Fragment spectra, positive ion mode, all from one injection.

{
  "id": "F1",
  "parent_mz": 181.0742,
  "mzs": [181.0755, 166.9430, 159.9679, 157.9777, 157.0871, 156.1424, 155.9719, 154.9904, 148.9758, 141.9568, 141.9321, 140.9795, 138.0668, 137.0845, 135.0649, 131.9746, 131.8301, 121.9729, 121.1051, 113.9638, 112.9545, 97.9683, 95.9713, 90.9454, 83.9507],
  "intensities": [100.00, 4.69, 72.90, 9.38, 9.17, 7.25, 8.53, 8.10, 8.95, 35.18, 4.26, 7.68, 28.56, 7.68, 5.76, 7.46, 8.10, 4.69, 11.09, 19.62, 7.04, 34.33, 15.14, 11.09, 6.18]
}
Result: Likely inorganic or metal-containing ion. A better scan would help confirm this. (p = 0.78). Retention 82 s.

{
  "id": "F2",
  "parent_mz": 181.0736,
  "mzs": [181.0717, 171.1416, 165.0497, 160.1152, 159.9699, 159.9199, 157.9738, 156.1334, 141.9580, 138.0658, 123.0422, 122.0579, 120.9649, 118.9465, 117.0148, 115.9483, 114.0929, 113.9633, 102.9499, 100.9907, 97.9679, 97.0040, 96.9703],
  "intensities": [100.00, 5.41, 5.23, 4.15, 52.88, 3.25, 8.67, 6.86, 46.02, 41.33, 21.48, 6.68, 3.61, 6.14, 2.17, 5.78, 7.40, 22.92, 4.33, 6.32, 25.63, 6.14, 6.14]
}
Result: Likely inorganic or metal-containing ion. A better scan would help confirm this. (p = 0.78). Retention 82 s.

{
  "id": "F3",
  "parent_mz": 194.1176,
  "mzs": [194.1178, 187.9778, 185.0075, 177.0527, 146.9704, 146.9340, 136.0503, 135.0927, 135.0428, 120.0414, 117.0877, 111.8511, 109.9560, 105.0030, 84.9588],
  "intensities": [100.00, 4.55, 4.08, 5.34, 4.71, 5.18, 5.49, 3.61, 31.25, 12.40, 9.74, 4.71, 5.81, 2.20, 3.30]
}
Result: Best ion formula, uncertain: C11H16NO2+. Retention 82 s.

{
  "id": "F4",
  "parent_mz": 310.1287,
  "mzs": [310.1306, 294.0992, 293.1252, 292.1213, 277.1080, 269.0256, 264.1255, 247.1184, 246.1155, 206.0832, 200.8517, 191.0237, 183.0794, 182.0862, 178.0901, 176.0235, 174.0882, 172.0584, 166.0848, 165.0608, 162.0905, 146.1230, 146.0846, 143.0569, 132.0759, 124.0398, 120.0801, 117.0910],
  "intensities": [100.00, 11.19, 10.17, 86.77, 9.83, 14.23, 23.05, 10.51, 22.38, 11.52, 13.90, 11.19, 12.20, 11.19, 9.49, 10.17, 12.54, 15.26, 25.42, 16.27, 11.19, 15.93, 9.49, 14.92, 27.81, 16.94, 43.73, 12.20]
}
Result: Fragments with one fitting formula: 124.0398 C6H6NO2+, 120.0801 C8H10N+, 117.0910 C6H13O2+. Retention 83 s.

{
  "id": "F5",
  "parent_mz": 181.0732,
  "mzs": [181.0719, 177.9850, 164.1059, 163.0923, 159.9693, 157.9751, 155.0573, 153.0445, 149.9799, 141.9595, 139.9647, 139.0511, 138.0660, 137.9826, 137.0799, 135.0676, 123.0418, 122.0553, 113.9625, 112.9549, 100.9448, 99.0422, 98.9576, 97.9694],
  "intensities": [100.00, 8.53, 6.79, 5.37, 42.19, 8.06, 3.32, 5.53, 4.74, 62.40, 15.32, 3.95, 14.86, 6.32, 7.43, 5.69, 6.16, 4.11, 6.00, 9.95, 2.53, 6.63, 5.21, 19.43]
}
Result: Likely inorganic or metal-containing ion. (p = 0.80). Retention 85 s.

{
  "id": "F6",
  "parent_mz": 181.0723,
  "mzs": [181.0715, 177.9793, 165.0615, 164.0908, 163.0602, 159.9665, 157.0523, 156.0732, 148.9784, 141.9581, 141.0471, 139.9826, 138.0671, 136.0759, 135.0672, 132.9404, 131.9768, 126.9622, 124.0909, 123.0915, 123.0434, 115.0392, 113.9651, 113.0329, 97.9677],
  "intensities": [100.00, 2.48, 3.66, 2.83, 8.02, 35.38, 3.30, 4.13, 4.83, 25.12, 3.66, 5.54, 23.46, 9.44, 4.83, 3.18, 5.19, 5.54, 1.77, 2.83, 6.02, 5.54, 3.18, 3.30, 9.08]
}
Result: Best ion formula, uncertain: C7H9N4O2+. Retention 86 s.

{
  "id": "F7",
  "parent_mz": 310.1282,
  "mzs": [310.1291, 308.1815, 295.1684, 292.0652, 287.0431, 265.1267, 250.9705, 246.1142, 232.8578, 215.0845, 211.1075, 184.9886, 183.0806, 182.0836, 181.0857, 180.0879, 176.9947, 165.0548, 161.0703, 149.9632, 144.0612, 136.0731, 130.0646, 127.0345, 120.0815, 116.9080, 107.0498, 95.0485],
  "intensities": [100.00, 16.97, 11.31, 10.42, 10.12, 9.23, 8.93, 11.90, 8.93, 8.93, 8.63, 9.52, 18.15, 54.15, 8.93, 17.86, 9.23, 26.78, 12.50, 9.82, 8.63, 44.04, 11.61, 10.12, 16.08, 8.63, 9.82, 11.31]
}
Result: Best ion formula, uncertain: C15H20NO6+. Retention 86 s.

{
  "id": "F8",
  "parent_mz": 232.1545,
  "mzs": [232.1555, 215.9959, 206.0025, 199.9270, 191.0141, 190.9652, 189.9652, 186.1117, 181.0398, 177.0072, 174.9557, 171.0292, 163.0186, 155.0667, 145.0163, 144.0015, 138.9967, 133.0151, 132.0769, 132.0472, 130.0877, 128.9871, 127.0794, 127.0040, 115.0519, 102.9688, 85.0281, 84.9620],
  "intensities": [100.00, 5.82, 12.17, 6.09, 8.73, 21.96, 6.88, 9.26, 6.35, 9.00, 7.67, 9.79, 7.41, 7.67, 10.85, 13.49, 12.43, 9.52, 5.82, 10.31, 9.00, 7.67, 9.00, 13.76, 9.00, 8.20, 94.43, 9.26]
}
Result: Best ion formula, uncertain: C11H22NO4+. Retention 87 s.

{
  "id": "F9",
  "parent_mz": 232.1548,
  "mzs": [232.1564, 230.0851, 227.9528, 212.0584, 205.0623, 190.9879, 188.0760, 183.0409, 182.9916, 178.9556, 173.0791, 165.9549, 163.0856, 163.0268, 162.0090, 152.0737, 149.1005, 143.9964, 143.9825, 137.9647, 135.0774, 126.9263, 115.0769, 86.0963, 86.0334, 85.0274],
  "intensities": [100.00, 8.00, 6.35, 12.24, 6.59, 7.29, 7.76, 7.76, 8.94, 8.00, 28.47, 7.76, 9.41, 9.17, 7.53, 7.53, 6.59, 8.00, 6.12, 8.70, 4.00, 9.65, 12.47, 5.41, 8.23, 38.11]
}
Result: Neutral losses: C6H10O4 to 86.0963. Fragments with one fitting formula: 86.0963 C5H12N+. Retention 88 s.

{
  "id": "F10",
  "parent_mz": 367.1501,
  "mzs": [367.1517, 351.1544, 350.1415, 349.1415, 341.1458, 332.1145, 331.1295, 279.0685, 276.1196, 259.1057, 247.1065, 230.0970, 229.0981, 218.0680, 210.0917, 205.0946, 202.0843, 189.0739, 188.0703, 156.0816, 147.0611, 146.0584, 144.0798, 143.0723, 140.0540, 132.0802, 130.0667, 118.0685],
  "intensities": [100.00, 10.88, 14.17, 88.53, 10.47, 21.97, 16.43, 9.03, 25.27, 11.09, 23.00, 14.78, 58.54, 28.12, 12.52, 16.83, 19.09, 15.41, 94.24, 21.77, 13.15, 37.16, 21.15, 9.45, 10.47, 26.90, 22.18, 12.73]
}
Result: Best ion formula, uncertain: C17H23N2O7+. A better scan would help confirm this. Retention 89 s.

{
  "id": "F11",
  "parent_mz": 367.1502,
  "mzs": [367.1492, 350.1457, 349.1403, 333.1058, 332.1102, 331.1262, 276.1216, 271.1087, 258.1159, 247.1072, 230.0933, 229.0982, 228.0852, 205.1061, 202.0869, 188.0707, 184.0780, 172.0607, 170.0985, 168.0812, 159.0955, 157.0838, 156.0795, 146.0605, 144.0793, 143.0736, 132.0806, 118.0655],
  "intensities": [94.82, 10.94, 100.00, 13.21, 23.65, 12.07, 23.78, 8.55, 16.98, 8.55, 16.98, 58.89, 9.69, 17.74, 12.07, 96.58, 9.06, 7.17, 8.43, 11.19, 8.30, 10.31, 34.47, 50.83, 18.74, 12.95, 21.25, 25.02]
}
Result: Likely 1-beta-D-Glucopyranosyl-L-tryptophan, NC(Cc1cn(C2OC(CO)C(O)C(O)C2O)c2ccccc12)C(=O)O or a close isomer (C17H22N2O7, [M+H]+). (p = 0.72). Retention 90 s.
Annotated peaks: m/z 118.0655 C8H8N+; m/z 132.0806 C9H10N+; m/z 143.0736 C10H9N+•; m/z 146.0605 C9H8NO+; m/z 168.0812 C12H10N+ (loss of C5H13NO7); m/z 172.0607 C7H10NO4+ (loss of C10H13NO3); m/z 188.0707 C11H10NO2+ (loss of C6H13NO5); m/z 202.0869 C12H12NO2+ (loss of C5H11NO5); m/z 205.1061 C9H17O5+ (loss of C8H6N2O2); m/z 230.0933 C14H14O3+•; m/z 247.1072 C13H15N2O3+ (loss of C4H8O4); m/z 349.1403 C17H21N2O6+ (loss of H2O); m/z 367.1492 precursor
Ranked candidates for C17H22N2O7 [M+H]+: 1-beta-D-Glucopyranosyl-L-tryptophan, NC(Cc1cn(C2OC(CO)C(O)C(O)C2O)c2ccccc12)C(=O)O (18%); Tryptophan 2-C-mannoside, NC(Cc1c(C2OC(CO)C(O)C(O)C2O)[nH]c2ccccc12)C(=O)O (11%); not listed (71%)

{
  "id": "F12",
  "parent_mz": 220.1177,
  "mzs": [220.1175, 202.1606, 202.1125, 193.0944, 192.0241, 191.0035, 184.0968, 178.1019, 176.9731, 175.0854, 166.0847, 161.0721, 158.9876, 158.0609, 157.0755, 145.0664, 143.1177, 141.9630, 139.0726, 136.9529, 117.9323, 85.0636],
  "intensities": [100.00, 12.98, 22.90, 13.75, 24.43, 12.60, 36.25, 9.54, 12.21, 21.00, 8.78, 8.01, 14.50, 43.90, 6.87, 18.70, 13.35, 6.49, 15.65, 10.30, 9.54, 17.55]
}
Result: Ion formula C9H18NO5+; adduct and structure open. A better scan would help confirm this. Retention 90 s.

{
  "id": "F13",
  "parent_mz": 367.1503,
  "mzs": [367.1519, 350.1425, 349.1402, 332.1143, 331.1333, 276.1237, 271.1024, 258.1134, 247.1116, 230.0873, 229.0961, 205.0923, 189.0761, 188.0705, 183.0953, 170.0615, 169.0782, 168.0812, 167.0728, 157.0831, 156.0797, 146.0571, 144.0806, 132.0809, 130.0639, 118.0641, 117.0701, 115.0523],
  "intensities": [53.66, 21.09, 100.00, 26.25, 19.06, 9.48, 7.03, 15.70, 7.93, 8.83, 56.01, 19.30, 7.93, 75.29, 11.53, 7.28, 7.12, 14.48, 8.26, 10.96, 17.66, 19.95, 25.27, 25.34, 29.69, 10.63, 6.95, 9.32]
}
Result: Likely 1-beta-D-Glucopyranosyl-L-tryptophan, NC(Cc1cn(C2OC(CO)C(O)C(O)C2O)c2ccccc12)C(=O)O or a close isomer (C17H22N2O7, [M+H]+). (p = 0.83). Retention 91 s.
Annotated peaks: m/z 117.0701 C9H9+; m/z 118.0641 C8H8N+; m/z 132.0809 C9H10N+; m/z 144.0806 C10H10N+; m/z 156.0797 C11H10N+; m/z 168.0812 C12H10N+ (loss of C5H13NO7); m/z 188.0705 C11H10NO2+ (loss of C6H13NO5); m/z 229.0961 C13H13N2O2+ (loss of C4H10O5); m/z 276.1237 C15H18NO4+ (loss of C2H5NO3); m/z 349.1402 C17H21N2O6+ (loss of H2O); m/z 367.1519 precursor
Ranked candidates for C17H22N2O7 [M+H]+: Tryptophan 2-C-mannoside, NC(Cc1c(C2OC(CO)C(O)C(O)C2O)[nH]c2ccccc12)C(=O)O (30%); 1-beta-D-Glucopyranosyl-L-tryptophan, NC(Cc1cn(C2OC(CO)C(O)C(O)C2O)c2ccccc12)C(=O)O (22%); O=C(O)C1Cc2c([nH]c3ccccc23)C(C(O)C(O)C(O)C(O)CO)N1 (3%); not listed (45%)

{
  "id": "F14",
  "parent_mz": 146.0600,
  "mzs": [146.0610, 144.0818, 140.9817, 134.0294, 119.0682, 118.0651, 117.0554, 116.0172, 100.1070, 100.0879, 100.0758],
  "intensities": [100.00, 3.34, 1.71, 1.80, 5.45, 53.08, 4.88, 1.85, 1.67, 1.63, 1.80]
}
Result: Ion formula C9H8NO+; adduct and structure open. A better scan would help confirm this. (p = 0.98). Retention 91 s.
Annotated peaks: m/z 118.0651 C8H8N+ (loss of CO); m/z 146.0610 precursor

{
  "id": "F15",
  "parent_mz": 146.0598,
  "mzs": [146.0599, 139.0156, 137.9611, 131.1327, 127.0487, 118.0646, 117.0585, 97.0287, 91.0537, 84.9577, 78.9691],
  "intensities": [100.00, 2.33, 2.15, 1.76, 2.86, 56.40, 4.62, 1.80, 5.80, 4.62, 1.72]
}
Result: Ion formula C9H8NO+; adduct and structure open. A better scan would help confirm this. (p = 0.95). Retention 92 s.
Annotated peaks: m/z 91.0537 C7H7+ (loss of C2HNO); m/z 118.0646 C8H8N+ (loss of CO); m/z 146.0599 precursor

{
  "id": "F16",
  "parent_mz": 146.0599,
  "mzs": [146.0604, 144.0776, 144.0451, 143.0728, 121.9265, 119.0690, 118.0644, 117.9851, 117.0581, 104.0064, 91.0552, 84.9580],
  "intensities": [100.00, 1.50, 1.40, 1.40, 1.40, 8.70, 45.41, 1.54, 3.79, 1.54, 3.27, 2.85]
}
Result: Ion formula C9H8NO+; adduct and structure open. A better scan would help confirm this. (p = 0.98). Retention 93 s.
Annotated peaks: m/z 118.0644 C8H8N+ (loss of CO); m/z 146.0604 precursor

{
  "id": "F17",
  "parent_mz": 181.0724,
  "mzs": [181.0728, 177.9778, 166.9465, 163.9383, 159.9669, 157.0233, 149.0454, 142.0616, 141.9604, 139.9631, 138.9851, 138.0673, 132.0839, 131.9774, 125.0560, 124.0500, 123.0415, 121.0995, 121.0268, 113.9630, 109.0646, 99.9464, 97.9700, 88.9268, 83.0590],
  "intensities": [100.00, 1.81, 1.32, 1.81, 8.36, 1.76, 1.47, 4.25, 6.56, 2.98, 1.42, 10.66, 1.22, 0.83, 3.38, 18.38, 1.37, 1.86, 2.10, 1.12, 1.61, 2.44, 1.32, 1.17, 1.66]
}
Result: Ion formula C7H9N4O2+; adduct and structure open. A better scan would help confirm this. Retention 93 s.

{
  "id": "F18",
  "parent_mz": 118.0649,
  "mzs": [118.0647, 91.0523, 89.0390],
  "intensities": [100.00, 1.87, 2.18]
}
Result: Best ion formula, uncertain: C8H8N+. (p = 0.75). Retention 94 s.
Annotated peaks: m/z 89.0390 C7H5+ (loss of CH3N); m/z 118.0647 precursor

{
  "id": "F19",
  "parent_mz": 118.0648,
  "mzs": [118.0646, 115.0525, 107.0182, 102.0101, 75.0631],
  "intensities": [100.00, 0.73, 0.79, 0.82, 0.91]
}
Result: Ion formula C8H8N+; adduct and structure open. A better scan would help confirm this. Retention 96 s.

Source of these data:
Source: Homo sapiens
MS platform: maXis 4G
Preparation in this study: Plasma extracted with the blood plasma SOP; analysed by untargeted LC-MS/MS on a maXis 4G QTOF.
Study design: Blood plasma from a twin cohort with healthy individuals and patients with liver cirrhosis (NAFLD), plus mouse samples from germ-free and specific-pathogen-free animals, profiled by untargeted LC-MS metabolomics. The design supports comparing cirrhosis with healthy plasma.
Clinical group: liver cirrhosis
Material: blood plasma
Title: Nobel twin study blood plasma
